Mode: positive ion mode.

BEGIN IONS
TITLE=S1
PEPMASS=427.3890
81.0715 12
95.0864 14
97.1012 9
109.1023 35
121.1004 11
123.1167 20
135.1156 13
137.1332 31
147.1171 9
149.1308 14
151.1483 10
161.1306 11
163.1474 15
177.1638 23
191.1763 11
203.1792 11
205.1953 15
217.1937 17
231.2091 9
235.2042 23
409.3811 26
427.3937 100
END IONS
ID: Neutral losses: H2O to 409.3811. Candidate ion formulas, none certain: C25H51N2O3+ (94% of fragment height); C30H51O+ (96% of fragment height). Top candidate: [M+H]+ of C25H50N2O3. Assuming C25H51N2O3+: assigned ions: 409.3811 C25H49N2O2+, 231.2091 C17H27+, 217.1937 C16H25+, 205.1953 C15H25+, 203.1792 C15H23+, 191.1763 C9H23N2O2+, 177.1638 C13H21+, 163.1474 C12H19+, 161.1306 C12H17+, 151.1483 C11H19+, 149.1308 C11H17+, 147.1171 C11H15+, 137.1332 C10H17+, 135.1156 C10H15+, 123.1167 C9H15+, 121.1004 C9H13+, 109.1023 C8H13+, 97.1012 C7H13+, 95.0864 C7H11+, 81.0715 C6H9+. tR 14.0 min.

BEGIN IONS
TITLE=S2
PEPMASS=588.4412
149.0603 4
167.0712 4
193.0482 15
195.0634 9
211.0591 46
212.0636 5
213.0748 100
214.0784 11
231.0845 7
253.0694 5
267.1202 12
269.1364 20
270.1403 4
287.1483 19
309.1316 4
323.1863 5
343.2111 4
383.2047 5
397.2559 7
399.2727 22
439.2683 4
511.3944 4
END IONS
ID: C32H62NO8+; most likely C32H58O8 as [M+NH4]+. No structure assigned. This scan alone may not settle the call. Estimated probability 0.71. tR 14.0 min.
Assigned peaks: 399.2727: C22H39O6+ | 323.1863: C18H27O5+ | 287.1483: C14H23O6+ | 269.1364: C14H21O5+ | 267.1202: C14H19O5+ | 253.0694: C12H13O6+ | 231.0845: C10H15O6+ | 213.0748: C10H13O5+ | 211.0591: C10H11O5+ | 195.0634: C10H11O4+ | 193.0482: C10H9O4+
Possible structures for C32H58O8 [M+NH4]+ (probability): tris(2-ethylhexyl) 2-acetyloxypropane-1,2,3-tricarboxylate, CCCCC(CC)COC(=O)CC(CC(=O)OCC(CC)CCCC)(OC(C)=O)C(=O)OCC(CC)CCCC (21%) | something else (79%)

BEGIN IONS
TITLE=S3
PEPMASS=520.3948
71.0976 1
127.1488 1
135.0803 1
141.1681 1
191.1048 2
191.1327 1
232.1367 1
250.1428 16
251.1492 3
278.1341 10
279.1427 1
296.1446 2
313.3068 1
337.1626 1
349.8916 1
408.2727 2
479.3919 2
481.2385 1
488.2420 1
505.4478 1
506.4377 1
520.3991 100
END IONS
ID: Best ion formula, uncertain: C31H54NO5+. This scan alone may not settle the call. Estimated probability 0.61. tR 13.9 min.
Assigned peaks: 520.3991: precursor | 408.2727: C23H38NO5+ | 313.3068: C20H41O2+ | 250.1428: C14H20NO3+ | 191.1048: C12H15O2+ | 135.0803: C9H11O+ | 127.1488: C9H19+

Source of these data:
Source given for the study: eudicotyledons
Mass spectrometer: Maxis II q-TOF
Preparation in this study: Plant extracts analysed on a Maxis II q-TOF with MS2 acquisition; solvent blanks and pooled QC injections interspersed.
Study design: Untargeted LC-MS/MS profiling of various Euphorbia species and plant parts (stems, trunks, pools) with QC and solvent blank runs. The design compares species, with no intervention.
This injection: material: stem
Dataset: Various plant parts
Accession: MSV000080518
